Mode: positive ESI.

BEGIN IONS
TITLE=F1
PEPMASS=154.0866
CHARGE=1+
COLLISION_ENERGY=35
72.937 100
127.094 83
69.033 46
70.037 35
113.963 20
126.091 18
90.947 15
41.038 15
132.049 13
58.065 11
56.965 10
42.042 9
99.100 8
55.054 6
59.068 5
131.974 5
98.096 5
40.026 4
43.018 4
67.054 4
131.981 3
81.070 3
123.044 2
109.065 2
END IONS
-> Ion formula probably C8H12NO2+. This ion alone may not settle the call. Some main peaks are unassigned, so the spectrum may be mixed. Retention 6.0 min.

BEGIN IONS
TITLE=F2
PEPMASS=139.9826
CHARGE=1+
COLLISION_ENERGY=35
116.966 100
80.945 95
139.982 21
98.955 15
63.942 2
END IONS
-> Likely inorganic or metal-containing ion. Retention 6.0 min.

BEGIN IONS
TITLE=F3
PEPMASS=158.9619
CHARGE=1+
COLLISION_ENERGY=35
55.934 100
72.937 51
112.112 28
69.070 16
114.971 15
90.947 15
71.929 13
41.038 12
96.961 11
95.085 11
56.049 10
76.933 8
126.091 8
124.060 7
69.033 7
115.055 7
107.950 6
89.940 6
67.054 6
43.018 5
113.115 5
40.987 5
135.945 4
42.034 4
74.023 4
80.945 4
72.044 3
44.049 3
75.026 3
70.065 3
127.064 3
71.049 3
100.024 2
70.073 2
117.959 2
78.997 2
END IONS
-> Likely inorganic or metal-containing ion. Retention 6.0 min.

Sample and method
Sample origin: Homo sapiens
Acquired on: Thermo Orbitrap Fusion Lumos Tribrid
Study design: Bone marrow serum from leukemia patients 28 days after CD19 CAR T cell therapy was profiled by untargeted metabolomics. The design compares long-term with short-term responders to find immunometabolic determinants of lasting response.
Material: bone marrow serum
Clinical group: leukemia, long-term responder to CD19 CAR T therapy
Time: day 28 after CAR T infusion
Method: reversed-phase positive
Treatment: CD19 CAR T cell therapy
Study: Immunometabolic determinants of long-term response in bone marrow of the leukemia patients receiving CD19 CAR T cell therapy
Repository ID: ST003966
